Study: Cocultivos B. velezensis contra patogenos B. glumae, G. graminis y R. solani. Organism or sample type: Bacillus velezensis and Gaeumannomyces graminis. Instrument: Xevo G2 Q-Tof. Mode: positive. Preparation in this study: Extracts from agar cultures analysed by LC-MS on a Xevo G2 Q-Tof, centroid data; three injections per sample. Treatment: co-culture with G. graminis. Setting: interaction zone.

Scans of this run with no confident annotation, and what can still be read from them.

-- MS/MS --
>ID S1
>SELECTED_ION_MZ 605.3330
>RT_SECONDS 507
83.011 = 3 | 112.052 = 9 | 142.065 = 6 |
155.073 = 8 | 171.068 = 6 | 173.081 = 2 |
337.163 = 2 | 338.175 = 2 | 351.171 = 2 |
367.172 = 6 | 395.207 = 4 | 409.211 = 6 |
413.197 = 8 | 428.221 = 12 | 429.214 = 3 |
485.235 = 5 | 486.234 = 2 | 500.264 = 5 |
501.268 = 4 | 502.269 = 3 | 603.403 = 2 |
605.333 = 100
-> No confident formula. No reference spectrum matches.

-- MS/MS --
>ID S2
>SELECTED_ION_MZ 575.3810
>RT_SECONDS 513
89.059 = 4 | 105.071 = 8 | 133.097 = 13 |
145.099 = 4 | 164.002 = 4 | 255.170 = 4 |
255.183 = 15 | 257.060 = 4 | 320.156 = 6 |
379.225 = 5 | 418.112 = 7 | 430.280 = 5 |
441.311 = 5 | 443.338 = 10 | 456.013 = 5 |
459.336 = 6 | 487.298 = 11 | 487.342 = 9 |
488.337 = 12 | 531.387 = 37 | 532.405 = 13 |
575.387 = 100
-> Mass differences fit C5H8O4 to 443.338. Fragments with one fitting formula: 105.071 C8H9+. No confident formula. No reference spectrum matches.

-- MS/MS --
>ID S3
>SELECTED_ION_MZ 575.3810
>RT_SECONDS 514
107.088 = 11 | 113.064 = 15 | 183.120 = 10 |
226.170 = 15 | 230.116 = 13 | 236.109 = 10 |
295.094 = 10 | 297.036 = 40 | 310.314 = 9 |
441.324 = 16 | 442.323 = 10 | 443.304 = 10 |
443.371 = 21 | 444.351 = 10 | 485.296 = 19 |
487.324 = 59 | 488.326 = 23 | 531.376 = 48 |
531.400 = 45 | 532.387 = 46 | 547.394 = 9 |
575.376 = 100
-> No confident formula. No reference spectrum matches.

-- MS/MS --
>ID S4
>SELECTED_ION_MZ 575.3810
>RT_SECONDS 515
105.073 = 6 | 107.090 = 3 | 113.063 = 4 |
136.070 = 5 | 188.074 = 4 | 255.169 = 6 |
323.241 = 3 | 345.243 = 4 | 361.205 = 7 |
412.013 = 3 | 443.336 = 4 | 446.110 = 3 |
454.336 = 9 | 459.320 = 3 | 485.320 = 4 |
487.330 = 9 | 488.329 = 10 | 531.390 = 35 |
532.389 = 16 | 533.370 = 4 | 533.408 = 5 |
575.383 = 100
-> Mass differences fit C2H2O to 533.370, CO2 to 531.390, C5H8O4 to 443.336. No confident formula. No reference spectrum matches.

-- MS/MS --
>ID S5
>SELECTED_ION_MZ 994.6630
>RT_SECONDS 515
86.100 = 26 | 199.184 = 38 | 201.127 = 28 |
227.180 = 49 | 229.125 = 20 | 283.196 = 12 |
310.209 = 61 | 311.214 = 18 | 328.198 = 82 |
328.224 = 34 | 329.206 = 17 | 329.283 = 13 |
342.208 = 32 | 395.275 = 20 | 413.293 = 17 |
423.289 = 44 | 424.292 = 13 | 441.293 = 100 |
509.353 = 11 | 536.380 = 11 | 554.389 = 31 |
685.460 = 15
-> Ion formula probably C49H88N9O12+.
Peaks: 201.127 C12H15N3+• | 227.180 C17H23+ | 283.196 C19H25NO+• | 328.198 C13H30NO8+ | 329.283 C18H37N2O3+ | 342.208 C21H28NO3+ | 441.293 C30H37N2O+

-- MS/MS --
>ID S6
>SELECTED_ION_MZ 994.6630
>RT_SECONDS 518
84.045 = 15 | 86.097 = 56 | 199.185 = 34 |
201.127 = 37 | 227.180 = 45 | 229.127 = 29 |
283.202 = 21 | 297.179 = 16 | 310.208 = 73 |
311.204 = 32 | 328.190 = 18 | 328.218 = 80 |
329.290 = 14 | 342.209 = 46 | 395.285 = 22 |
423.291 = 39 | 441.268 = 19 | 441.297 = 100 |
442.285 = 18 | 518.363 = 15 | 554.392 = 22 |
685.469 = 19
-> Fragments with one fitting formula: 86.097 C5H12N+, 84.045 C4H6NO+. Commonly read as 86.097 (leucine or isoleucine immonium), 84.045 (glutamate or glutamine fragment), though other structures fit. No confident formula. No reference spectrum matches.

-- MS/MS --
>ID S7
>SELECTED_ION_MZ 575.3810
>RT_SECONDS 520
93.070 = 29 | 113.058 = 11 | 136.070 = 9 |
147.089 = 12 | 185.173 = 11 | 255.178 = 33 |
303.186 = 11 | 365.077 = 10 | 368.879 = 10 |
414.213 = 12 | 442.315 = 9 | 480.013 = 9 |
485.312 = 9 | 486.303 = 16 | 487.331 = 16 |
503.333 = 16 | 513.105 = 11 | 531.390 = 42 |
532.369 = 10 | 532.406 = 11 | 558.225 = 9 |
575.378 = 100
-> Mass differences fit CO2 to 531.390. Fragments with one fitting formula: 93.070 C7H9+. No confident formula. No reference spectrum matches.

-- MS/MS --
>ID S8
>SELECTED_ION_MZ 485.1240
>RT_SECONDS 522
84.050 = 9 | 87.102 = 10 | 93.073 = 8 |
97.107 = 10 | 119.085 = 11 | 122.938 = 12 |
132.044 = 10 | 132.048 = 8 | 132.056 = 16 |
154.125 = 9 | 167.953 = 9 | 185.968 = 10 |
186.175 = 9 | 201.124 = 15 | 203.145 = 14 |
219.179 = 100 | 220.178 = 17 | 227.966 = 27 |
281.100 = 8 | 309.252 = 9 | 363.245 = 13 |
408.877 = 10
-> Fragments with one fitting formula: 132.056 C7H6N3+. No confident formula. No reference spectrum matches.

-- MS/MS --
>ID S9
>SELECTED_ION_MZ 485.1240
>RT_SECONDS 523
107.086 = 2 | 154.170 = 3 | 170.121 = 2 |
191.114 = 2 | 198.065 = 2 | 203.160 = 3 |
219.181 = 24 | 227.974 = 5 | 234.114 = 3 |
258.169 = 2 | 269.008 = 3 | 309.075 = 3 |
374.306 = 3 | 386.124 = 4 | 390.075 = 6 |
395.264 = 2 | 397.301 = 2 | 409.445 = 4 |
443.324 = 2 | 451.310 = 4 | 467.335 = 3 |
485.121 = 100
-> Fragments with one fitting formula: 107.086 C8H11+. No confident formula. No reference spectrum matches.

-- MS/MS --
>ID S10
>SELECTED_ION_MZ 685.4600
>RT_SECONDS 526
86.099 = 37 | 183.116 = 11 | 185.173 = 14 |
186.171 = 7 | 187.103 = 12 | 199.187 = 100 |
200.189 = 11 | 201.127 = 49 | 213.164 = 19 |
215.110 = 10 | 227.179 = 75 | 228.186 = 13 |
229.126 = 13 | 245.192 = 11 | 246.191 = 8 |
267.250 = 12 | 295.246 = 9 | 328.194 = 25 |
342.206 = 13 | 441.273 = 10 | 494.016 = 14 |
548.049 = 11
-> No confident formula. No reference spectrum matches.

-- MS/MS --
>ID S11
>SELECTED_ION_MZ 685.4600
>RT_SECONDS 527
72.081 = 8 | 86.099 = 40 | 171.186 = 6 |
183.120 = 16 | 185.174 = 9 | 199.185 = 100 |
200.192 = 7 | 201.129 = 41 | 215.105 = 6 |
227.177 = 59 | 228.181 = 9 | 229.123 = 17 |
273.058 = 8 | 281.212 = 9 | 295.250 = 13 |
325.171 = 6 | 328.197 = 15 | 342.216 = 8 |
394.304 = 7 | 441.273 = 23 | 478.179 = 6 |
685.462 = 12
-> Fragments with one fitting formula: 171.186 C10H23N2+, 72.081 C4H10N+. No confident formula. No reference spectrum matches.

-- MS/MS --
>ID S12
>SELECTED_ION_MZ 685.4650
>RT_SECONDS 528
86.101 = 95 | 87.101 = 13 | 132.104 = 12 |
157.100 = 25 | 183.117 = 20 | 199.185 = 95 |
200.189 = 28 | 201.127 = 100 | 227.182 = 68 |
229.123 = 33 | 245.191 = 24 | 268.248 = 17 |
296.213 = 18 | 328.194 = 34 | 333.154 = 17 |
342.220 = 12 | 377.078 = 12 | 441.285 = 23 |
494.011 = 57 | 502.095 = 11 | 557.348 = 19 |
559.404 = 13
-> No confident formula. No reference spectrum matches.

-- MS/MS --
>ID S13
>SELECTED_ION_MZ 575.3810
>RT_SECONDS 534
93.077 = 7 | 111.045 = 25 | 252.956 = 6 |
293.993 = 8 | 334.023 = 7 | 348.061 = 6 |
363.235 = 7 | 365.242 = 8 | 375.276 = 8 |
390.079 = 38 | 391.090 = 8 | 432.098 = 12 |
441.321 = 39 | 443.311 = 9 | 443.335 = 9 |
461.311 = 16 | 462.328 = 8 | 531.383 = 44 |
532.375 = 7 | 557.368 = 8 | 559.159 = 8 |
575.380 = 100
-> Mass differences fit H2O to 557.368, HNCO to 532.375. No confident formula. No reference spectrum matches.

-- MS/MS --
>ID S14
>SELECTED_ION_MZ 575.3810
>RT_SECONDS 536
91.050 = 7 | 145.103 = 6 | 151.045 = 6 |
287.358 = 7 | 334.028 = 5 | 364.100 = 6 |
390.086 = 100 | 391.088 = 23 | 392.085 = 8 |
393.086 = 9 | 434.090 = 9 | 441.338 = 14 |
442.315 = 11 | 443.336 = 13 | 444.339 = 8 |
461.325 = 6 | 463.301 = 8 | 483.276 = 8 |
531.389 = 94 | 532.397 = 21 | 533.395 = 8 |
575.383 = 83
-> Mass differences fit CO2 to 531.389, C5H8O4 to 443.336. No confident formula. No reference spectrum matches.

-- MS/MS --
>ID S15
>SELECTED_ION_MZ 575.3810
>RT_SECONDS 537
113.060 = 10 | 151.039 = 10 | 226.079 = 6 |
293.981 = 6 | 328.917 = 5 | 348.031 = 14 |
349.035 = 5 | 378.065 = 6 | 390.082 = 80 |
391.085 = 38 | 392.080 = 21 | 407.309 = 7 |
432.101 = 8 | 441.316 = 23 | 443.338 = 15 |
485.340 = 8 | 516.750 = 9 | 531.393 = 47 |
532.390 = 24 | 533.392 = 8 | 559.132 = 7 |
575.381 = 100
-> Mass differences fit C5H8O4 to 443.338. No confident formula. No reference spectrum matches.

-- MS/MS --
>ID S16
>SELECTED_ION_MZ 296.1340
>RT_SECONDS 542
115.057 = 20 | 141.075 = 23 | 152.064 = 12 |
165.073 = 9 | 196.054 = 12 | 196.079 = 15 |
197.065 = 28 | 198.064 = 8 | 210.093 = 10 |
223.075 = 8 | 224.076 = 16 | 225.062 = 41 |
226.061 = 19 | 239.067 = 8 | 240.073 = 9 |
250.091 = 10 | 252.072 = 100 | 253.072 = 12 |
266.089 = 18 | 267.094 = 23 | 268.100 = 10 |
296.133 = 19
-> Mass differences fit C2H6O to 250.091. Ranked ion formulas (unconfirmed): C15H22NO3S+ (50% of fragment height). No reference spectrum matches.

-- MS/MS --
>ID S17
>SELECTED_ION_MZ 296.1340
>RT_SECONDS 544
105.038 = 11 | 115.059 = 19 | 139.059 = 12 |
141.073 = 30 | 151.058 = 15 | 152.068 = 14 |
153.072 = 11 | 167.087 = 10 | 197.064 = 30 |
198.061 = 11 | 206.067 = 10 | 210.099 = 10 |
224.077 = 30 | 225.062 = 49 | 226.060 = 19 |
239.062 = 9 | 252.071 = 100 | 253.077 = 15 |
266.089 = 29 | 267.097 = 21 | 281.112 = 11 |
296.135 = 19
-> Ranked ion formulas (unconfirmed): C15H22NO3S+ (42% of fragment height). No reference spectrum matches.

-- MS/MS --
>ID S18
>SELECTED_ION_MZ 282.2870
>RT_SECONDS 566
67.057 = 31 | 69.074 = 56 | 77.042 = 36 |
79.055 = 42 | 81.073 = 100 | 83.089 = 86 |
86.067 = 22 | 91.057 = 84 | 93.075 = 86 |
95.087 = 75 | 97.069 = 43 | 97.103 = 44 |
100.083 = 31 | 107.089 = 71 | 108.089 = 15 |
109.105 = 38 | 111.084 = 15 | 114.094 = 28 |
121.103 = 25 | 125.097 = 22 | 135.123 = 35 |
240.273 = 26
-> Fragments with one fitting formula: 79.055 C6H7+. No confident formula. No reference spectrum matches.

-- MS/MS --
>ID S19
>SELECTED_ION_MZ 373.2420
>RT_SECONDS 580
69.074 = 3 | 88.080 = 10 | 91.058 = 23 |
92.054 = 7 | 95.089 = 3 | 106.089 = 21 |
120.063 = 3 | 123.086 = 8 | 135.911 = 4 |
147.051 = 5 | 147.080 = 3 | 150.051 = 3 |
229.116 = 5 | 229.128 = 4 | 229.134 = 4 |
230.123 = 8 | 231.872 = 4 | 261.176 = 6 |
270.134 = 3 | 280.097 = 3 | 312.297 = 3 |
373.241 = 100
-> No confident formula. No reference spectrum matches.

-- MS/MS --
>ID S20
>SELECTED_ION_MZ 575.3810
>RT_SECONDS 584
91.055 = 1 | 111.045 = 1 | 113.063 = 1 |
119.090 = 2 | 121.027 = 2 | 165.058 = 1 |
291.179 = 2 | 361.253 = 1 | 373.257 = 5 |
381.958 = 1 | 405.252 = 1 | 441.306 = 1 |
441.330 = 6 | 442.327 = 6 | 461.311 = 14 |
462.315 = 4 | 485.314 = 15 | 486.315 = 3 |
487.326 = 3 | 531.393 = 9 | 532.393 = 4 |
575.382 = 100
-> Fragments with one fitting formula: 111.045 C6H7O2+, 91.055 C7H7+. No confident formula. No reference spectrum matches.

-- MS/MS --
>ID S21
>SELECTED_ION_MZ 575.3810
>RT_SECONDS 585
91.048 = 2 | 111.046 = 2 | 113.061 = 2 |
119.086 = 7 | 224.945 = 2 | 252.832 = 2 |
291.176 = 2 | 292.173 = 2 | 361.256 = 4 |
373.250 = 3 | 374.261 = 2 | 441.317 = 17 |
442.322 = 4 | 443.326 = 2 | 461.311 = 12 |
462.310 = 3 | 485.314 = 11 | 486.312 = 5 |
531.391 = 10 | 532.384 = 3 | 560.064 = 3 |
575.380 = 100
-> Mass differences fit CO2 to 531.391. Fragments with one fitting formula: 119.086 C9H11+, 113.061 C6H9O2+. No confident formula. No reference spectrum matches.

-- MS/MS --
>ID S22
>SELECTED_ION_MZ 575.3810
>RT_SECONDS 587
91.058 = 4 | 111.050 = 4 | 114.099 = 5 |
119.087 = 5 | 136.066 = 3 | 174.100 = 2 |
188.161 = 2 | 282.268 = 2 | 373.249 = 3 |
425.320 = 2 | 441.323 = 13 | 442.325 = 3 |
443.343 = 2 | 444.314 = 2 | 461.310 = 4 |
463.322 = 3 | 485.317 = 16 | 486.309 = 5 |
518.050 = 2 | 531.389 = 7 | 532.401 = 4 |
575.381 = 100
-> Mass differences fit CO2 to 531.389. No confident formula. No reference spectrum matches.
